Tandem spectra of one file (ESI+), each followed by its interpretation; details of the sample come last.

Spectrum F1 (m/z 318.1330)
1. [66.014 2]
2. [132.874 3]
3. [163.099 21] (C10H13NO+•)
4. [175.130 3]
5. [228.102 5] (C14H14NO2+ (loss of C3H6O3))
6. [272.091 86] (C15H14NO4+ (loss of C2H6O))
7. [273.095 14]
8. [290.101 99] (C15H16NO5+ (loss of C2H4))
9. [291.105 17]
10. [318.133 100] (C17H20NO5+ precursor)
What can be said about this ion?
Likely formula C17H19NO5 ([M+H]+, ion C17H20NO5+). Estimated probability 0.88. RT = 153 s

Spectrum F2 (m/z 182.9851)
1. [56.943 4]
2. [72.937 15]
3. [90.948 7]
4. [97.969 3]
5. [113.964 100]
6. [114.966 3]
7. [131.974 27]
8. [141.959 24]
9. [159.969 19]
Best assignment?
Likely inorganic or metal-containing ion. Estimated probability 0.80. RT = 153 s

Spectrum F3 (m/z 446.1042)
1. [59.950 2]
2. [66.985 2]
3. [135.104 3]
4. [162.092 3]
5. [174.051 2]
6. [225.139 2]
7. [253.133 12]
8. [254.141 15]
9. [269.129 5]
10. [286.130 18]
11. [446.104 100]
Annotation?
Best ion formula, uncertain: C23H19F3NO3S+. Another ion of the same compound would help confirm this. RT = 152 s

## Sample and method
Organism or sample type: Mus musculus
MS platform: Q Exactive
Preparation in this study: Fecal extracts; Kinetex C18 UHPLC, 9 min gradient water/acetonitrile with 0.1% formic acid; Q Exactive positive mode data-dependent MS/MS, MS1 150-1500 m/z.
Strain: C57BL/6N
Method: C18 UHPLC, Q Exactive, positive mode
Material: feces
Run type: standard
Title: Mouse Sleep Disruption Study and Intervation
